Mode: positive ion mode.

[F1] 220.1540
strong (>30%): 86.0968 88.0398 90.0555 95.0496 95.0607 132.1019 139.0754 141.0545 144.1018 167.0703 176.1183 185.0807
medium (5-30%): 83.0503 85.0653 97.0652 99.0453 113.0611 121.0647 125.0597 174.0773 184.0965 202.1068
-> Ion formula probably C10H22NO4+. A better scan would help confirm this. Observed at 35 s.

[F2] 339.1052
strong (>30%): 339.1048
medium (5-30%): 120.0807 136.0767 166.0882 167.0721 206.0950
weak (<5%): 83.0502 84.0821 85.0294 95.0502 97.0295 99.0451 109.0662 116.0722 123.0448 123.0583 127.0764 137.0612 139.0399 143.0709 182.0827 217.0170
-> Fragments with one fitting formula: 143.0709 C7H11O3+, 123.0448 C7H7O2+, 120.0807 C8H10N+. Possible markers: 120.0807 (phenylalanine immonium). No formula scored well. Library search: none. Observed at 36 s.

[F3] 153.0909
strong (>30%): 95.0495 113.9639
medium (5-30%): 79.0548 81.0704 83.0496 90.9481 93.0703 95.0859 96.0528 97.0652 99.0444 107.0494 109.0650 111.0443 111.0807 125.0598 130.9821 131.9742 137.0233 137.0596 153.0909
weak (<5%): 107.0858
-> C9H13O2+; most likely C9H12O2 as [M+H]+. No structure assigned. Confidence 0.70. Observed at 37 s.
Peak assignments: m/z 79.0548 C6H7+ (loss of C3H6O2) | m/z 81.0704 C6H9+ (loss of C3H4O2) | m/z 83.0496 C5H7O+ (loss of C4H6O) | m/z 93.0703 C7H9+ (loss of C2H4O2) | m/z 95.0495 C6H7O+ (loss of C3H6O) | m/z 95.0859 C7H11+ (loss of C2H2O2) | m/z 97.0652 C6H9O+ (loss of C3H4O) | m/z 99.0444 C5H7O2+ (loss of C4H6) | m/z 107.0494 C7H7O+ (loss of C2H6O) | m/z 107.0858 C8H11+ (loss of CH2O2) | m/z 109.0650 C7H9O+ (loss of C2H4O) | m/z 111.0443 C6H7O2+ (loss of C3H6) | m/z 111.0807 C7H11O+ (loss of C2H2O) | m/z 125.0598 C7H9O2+ (loss of C2H4) | m/z 137.0596 C8H9O2+ (loss of CH4) | m/z 153.0909 C9H13O2+ precursor

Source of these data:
Listed for the study as a whole: Homo sapiens, environmental samples
Instrument: Orbitrap (Q-Exactive)
Preparation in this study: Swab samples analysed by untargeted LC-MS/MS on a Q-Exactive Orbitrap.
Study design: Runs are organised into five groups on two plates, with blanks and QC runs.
Run details: material: swab
MassIVE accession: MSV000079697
